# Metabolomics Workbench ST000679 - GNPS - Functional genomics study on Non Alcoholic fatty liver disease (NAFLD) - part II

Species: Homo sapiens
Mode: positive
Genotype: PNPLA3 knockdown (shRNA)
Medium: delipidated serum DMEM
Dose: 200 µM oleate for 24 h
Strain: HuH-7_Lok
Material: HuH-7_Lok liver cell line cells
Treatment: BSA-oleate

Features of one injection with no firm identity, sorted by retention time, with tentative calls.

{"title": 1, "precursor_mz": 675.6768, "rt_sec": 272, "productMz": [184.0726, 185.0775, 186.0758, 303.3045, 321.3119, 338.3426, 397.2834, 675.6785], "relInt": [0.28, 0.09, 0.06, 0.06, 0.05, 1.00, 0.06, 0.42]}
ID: Probably FA 22:1 amide, C22H43NO, as [2M+H]+. This ion alone may not settle the call.
Annotated peaks: m/z 675.6785 C44H87N2O2+ (precursor); m/z 338.3426 C22H44NO+; m/z 303.3045 C22H39+

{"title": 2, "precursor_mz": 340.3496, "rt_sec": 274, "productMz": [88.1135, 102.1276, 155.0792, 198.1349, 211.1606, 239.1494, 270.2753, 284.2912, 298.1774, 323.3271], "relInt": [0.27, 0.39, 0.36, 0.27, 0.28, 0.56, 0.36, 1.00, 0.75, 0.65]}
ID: Small ions: 102.1276 C6H16N+.

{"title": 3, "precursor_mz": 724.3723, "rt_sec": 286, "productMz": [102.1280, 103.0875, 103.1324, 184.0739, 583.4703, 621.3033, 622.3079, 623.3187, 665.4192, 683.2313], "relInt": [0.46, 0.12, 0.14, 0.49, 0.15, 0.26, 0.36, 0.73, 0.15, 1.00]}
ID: Small ions: 103.0875 C4H11N2O+, 102.1280 C6H16N+.

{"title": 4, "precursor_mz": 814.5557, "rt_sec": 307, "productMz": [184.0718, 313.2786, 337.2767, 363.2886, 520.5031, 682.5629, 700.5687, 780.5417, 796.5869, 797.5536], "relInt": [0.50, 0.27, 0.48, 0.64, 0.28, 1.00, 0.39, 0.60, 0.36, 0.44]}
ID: Tentative composition C44H81NO10P+. This scan alone may not settle the call.
Annotated peaks: m/z 797.5536 C44H80NO9P+•; m/z 682.5629 C40H76NO7+; m/z 363.2886 C23H39O3+; m/z 313.2786 C22H35N+•

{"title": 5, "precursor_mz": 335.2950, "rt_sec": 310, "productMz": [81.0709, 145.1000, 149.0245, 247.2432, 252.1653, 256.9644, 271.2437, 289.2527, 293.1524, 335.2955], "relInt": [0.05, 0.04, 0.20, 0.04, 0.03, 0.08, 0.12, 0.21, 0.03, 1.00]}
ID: Probably FA 20:3 ethyl ester, C22H38O2, as [M+H]+.

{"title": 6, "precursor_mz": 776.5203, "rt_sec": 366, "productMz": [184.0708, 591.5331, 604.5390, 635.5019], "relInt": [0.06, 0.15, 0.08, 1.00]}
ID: Ion formula C44H75NO8P+; adduct and structure open.

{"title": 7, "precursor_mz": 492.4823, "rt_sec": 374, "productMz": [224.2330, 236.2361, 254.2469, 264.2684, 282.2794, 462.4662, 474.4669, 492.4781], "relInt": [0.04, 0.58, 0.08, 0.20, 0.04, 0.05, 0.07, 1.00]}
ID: A weak lead: Cer 32:1;O2, C32H63NO3, [M+H-H2O]+.
Annotated peaks: m/z 492.4781 C32H62NO2+ (precursor); m/z 474.4669 C32H60NO+ (H2O lost); m/z 462.4662 C31H60NO+ (CH2O lost); m/z 282.2794 C18H36NO+; m/z 264.2684 C18H34N+; m/z 254.2469 C16H32NO+; m/z 236.2361 C16H30N+

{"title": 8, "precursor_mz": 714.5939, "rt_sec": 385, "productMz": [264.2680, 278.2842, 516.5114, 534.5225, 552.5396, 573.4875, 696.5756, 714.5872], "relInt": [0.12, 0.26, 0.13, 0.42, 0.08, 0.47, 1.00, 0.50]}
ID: A weak lead: HexCer 35:1;O2, C41H79NO8, [M+H]+.
Annotated peaks: m/z 714.5872 C41H80NO8+ (precursor); m/z 696.5756 C41H78NO7+ (H2O lost); m/z 534.5225 C35H68NO2+; m/z 516.5114 C35H66NO+; m/z 278.2842 C19H36N+; m/z 264.2680 C18H34N+

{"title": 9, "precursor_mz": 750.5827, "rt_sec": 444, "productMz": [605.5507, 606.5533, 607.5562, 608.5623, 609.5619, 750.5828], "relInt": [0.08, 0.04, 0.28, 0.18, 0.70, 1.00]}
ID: Tentative formulas, best first: C44H81NO6P+, score 0.14. Precursor loses C2H8NO4P to 609.5619.

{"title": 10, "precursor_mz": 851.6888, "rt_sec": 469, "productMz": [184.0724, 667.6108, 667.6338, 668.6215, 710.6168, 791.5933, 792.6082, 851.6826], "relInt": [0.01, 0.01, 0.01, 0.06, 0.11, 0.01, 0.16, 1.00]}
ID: Probably SM 43:2;O2, C48H95N2O6P, as [M+Na]+. The selected precursor is its M+2 isotope peak.

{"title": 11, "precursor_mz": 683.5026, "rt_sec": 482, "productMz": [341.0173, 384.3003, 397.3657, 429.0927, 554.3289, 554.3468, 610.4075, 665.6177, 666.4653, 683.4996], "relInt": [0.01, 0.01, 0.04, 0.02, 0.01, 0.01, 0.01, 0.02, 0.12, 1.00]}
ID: Tentative composition C41H72KO5+. This ion alone may not settle the call.

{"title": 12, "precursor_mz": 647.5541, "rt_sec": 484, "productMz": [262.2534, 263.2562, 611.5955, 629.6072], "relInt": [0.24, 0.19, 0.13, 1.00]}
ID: Tentative composition C41H73O5+. The selected precursor is its M+2 isotope peak.

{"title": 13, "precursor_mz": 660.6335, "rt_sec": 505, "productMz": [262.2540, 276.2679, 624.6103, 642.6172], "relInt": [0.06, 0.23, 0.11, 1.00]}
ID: Tentative formulas, best first: C43H82NO3+, score 0.44. Precursor loses 2 H2O to 624.6103.

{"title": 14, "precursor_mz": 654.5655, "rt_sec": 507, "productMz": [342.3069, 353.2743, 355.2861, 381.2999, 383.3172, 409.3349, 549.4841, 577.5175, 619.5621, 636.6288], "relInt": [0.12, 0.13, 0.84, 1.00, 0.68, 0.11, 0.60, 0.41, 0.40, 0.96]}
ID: Likely formula C39H72O6 ([M+NH4]+, ion C39H76NO6+). Class: Glycerolipids. This scan alone may not settle the call.
Annotated peaks: m/z 577.5175 C37H69O4+ (C2H7NO2 lost); m/z 383.3172 C23H43O4+; m/z 381.2999 C23H41O4+; m/z 355.2861 C21H39O4+

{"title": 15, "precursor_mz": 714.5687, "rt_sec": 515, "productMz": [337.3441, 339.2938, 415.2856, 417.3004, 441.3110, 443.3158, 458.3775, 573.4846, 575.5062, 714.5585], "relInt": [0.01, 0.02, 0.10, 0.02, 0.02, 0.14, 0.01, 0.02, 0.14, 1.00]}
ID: Tentative formulas, best first: C44H76NO6+, score 0.27.
